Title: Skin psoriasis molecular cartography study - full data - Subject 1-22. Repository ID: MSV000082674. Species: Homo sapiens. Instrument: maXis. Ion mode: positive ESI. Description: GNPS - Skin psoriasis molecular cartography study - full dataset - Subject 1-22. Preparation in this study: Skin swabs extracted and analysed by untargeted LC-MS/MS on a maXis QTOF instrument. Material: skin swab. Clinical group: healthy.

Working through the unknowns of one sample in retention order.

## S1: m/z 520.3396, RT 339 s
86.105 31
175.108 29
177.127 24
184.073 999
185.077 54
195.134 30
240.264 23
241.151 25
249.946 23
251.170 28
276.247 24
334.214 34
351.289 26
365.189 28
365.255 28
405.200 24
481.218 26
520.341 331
A weak lead: LPC 18:2, C26H50NO7P, [M+H]+. (p = 0.58).
Fragment ions: 184.073: C5H15NO4P+; 520.341: C26H51NO7P+ precursor

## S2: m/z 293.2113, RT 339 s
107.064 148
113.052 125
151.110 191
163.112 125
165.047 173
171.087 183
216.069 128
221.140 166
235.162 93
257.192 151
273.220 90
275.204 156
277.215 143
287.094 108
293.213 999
Best ion formula, uncertain: C18H29O3+. This scan alone may not settle the call.

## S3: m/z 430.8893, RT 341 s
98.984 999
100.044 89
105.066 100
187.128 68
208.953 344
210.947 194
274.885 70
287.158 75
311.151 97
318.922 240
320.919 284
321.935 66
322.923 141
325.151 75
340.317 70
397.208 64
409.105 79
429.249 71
Reads as inorganic or metal-containing ion. This scan alone may not settle the call. (p = 0.75)

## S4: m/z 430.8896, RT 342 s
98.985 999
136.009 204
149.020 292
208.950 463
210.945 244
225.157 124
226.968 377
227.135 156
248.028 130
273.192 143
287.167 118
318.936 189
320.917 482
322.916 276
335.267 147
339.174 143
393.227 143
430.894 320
Reads as inorganic or metal-containing ion. This scan alone may not settle the call. (p = 0.76)

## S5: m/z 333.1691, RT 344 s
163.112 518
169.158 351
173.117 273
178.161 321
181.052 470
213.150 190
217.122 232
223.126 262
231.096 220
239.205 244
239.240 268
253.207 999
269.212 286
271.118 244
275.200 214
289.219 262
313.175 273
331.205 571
Best ion formula, uncertain: C14H30NaO5S+. This scan alone may not settle the call. Much of the strong signal is not assigned to this ion.

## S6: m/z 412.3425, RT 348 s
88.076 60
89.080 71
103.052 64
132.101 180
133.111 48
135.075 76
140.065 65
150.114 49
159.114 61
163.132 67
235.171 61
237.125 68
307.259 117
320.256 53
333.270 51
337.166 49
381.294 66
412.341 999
Low-mass fragments fit 163.132 C8H19O3+, 88.076 C4H10NO+. Formula: undetermined. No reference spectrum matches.

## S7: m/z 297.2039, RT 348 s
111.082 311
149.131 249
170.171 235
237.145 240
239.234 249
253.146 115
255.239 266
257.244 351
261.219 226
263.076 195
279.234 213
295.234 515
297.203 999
The ion is C15H30NaO4+. This ion alone may not settle the call.

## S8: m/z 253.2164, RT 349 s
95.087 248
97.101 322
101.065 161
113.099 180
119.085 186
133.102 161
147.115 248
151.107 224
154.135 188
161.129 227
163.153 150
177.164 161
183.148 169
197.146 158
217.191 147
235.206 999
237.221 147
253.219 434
Ion C16H29O2+, likely [M+H]+ of C16H28O2; structure open.
